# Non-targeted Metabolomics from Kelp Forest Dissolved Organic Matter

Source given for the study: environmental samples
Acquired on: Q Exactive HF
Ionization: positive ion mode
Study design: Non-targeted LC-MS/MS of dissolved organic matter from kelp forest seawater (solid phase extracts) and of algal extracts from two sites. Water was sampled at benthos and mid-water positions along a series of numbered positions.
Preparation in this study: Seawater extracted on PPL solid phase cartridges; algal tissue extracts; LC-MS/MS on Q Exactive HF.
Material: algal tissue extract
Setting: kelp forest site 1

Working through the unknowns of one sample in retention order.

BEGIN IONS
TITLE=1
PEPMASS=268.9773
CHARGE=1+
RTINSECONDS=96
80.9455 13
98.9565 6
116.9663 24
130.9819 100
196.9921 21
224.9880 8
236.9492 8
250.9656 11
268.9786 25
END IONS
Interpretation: Reads as inorganic or metal-containing ion. Confidence 0.80.

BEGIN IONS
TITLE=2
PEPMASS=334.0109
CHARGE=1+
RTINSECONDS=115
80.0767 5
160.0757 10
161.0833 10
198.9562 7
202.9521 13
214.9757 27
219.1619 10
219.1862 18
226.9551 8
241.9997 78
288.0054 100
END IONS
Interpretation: Losses from the precursor: CH2O2 to 288.0054. No confident formula. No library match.

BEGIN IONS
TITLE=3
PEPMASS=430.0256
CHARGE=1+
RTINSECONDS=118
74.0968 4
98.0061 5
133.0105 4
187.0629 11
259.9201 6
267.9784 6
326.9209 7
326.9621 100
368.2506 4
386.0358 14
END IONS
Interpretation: Reads as inorganic or metal-containing ion. Confidence 0.80.

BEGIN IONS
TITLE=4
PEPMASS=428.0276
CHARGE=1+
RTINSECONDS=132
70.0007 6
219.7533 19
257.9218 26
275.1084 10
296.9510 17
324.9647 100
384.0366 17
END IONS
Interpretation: Reads as inorganic or metal-containing ion. Confidence 0.80.

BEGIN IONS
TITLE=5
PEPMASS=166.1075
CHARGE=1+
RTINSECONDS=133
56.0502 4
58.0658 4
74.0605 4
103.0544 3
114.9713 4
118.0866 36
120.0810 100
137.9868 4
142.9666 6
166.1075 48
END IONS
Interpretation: Ion formula probably C6H16NO4+. The call may need more than this one scan. Much of the strong signal is not assigned to this ion.

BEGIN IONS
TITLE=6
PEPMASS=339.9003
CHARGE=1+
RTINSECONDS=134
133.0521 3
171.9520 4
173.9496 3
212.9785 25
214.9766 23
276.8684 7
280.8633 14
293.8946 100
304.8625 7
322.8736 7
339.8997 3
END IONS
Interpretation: Reads as inorganic or metal-containing ion. Confidence 0.80.

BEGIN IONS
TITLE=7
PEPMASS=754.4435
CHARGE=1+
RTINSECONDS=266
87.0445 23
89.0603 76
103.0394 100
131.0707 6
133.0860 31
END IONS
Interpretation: By mass alone: 133.0860 C6H13O3+, 131.0707 C6H11O3+, 103.0394 C4H7O3+, 89.0603 C4H9O2+, 87.0445 C4H7O2+. Ranked ion formulas (unconfirmed): C32H68NO18+ (score 0.28, explains 100%). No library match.

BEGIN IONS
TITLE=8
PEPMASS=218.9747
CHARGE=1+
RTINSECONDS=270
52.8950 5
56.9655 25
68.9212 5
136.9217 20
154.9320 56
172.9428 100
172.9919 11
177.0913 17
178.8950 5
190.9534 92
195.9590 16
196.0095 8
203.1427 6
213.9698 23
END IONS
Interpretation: Reads as inorganic or metal-containing ion. Confidence 0.80.
